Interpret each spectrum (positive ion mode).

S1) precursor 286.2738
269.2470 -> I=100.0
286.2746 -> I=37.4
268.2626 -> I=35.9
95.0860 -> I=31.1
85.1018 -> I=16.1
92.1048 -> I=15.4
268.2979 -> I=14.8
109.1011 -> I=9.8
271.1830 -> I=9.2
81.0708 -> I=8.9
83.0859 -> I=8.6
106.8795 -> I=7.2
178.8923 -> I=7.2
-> Low-mass fragments fit 85.1018 C6H13+, 83.0859 C6H11+. No formula scored well. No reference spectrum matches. RT 3.2 min.

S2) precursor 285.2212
285.2213 -> I=100.0 precursor
123.1167 -> I=14.1 C9H15+
197.1328 -> I=10.7 C15H17+ (loss of C5H12O)
116.9682 -> I=10.6
243.1742 -> I=9.5
83.0862 -> I=8.7 C6H11+
97.1016 -> I=6.5 C7H13+
147.0809 -> I=6.3 C10H11O+
249.2492 -> I=4.2
81.0706 -> I=4.1 C6H9+
225.1639 -> I=4.0 C17H21+ (loss of C3H8O)
116.9575 -> I=3.9
98.1050 -> I=3.7
183.1171 -> I=3.7 C14H15+
-> Ion C20H29O+, likely [M+H]+ of C20H28O; structure open. Estimated probability 0.75. RT 3.8 min.
Chance of each structure for C20H28O [M+H]+: 7-Dehydroabietanone, CC(C)c1ccc2c(c1)C(=O)CC1C(C)(C)CCCC21C (0.13); none of these (0.87)

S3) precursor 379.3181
379.3182 -> I=100.0 precursor
89.0603 -> I=27.2
133.0859 -> I=13.5
85.1018 -> I=8.9 C6H13+
83.0862 -> I=1.7 C6H11+
177.1120 -> I=0.9
256.2342 -> I=0.9
156.1378 -> I=0.9
-> Ion formula probably C22H44NaO3+. Estimated probability 0.59. RT 3.8 min.

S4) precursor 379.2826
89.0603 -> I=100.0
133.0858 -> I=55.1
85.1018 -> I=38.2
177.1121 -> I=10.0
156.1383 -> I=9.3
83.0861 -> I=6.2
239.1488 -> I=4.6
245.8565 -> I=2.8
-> Low-mass fragments fit 89.0603 C4H9O2+, 85.1018 C6H13+, 83.0861 C6H11+. Possible markers: 89.0603 (polyethylene glycol unit). No formula scored well. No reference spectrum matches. RT 4.1 min.

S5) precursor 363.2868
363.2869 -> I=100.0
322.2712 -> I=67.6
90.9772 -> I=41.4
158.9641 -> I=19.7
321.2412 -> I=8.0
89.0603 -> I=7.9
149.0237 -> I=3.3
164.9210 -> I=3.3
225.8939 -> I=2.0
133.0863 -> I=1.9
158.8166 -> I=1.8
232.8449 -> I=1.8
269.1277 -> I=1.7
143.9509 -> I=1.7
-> Neutral losses: C3H6 to 321.2412. Low-mass fragments fit 89.0603 C4H9O2+. No formula scored well. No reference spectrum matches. RT 4.4 min.

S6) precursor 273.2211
273.2209 -> I=100.0 precursor
97.0654 -> I=11.7 C6H9O+
111.0808 -> I=8.4 C7H11O+
201.1627 -> I=8.2
177.1633 -> I=4.7
163.1118 -> I=3.6 C11H15O+
255.2104 -> I=2.2
149.0963 -> I=2.0 C10H13O+
189.1634 -> I=1.8
255.1736 -> I=1.4
123.0802 -> I=1.3 C8H11O+
121.1013 -> I=1.3 C9H13+
175.1472 -> I=1.2
95.0860 -> I=1.2 C7H11+
-> Ion C19H29O+, likely [M+H]+ of C19H28O; structure open. Estimated probability 0.85. RT 4.5 min.

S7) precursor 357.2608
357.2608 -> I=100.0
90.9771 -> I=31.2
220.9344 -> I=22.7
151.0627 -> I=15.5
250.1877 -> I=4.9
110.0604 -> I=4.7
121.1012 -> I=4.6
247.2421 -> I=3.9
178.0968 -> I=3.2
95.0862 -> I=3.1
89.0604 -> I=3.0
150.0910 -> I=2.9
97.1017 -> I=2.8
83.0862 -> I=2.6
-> The ion is C18H38NaO5+. This ion alone may not settle the call. RT 5.0 min.

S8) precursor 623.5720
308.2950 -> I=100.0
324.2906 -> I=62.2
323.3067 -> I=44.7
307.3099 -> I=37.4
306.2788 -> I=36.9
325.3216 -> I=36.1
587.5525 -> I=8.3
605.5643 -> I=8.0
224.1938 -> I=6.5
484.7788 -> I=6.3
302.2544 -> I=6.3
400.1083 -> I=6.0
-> Ion C38H75N2O4+, likely [M+H]+ of C38H74N2O4; structure open. RT 5.3 min.

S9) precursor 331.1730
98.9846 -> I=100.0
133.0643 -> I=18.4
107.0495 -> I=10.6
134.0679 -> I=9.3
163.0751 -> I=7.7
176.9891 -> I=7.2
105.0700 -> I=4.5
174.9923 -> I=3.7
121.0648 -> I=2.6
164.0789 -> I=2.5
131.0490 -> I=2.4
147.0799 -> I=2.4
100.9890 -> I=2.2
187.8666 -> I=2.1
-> The ion is C19H24NO4+. The selected precursor is its M+1 isotope peak. RT 6.1 min.

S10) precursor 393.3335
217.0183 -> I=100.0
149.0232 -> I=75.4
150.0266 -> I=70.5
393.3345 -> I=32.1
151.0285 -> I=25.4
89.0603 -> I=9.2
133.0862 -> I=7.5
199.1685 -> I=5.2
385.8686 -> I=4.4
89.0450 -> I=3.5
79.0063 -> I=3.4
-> Low-mass fragments fit 133.0862 C6H13O3+, 89.0603 C4H9O2+. No formula scored well. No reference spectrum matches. RT 6.2 min.

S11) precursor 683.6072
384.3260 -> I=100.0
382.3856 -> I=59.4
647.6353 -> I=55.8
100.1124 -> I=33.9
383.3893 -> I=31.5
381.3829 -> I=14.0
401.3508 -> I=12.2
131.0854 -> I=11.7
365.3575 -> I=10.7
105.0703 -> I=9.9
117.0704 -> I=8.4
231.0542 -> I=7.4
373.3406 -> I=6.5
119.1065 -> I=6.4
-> Low-mass fragments fit 117.0704 C9H9+, 105.0703 C8H9+, 100.1124 C6H14N+. No formula scored well. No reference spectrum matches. RT 6.3 min.

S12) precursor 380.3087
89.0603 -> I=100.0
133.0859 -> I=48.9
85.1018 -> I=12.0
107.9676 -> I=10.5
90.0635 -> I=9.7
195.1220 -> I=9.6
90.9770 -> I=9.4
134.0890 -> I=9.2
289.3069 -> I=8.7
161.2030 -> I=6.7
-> Low-mass fragments fit 89.0603 C4H9O2+, 85.1018 C6H13+. Possible markers: 89.0603 (polyethylene glycol unit). No formula scored well. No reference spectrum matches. RT 6.4 min.

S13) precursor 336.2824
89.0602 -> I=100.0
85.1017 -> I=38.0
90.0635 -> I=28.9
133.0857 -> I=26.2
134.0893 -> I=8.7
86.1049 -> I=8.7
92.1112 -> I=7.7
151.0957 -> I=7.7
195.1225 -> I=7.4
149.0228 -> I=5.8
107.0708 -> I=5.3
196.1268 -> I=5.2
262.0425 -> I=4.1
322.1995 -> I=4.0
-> Ion C18H39O5+, likely [M+H]+ of C18H38O5; structure open. Class: Organooxygen compounds. The selected precursor is its M+1 isotope peak. Estimated probability 0.92. RT 6.6 min.

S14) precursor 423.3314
89.0602 -> I=100.0 C4H9O2+
133.0859 -> I=38.3 C6H13O3+
82.9456 -> I=14.4
90.9773 -> I=11.7
85.1021 -> I=11.4 C6H13+
80.9487 -> I=11.3
102.0680 -> I=8.5
280.1944 -> I=7.5
392.7907 -> I=7.4
177.1116 -> I=7.3
158.9645 -> I=6.9
92.1102 -> I=6.6
305.1707 -> I=5.5
86.9569 -> I=5.4
-> Ion formula probably C22H47O7+. This ion alone may not settle the call. Estimated probability 0.85. RT 6.8 min.

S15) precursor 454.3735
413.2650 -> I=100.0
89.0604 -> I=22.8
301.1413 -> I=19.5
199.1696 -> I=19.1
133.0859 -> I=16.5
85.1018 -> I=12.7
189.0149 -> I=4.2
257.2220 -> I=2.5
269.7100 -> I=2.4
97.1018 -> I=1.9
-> Low-mass fragments fit 89.0604 C4H9O2+, 85.1018 C6H13+. Possible markers: 89.0604 (polyethylene glycol unit). No formula scored well. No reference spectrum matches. RT 7.0 min.

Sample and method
Species: Homo sapiens
Mass spectrometer: Exactive (Thermo Scientific)
Study design: Human hepatoma HepG2 cells were treated with palmitate to model lipotoxicity and selective insulin resistance. Lipid profiles of untreated and palmitate-treated cells were compared by LC-MS lipidomics.
Material: hepatoma cells
Extract: chloroform/methanol
Treatment: untreated control
Strain: HepG2
Study: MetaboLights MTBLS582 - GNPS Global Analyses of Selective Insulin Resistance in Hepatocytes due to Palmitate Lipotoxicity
Tags: Homo sapiens
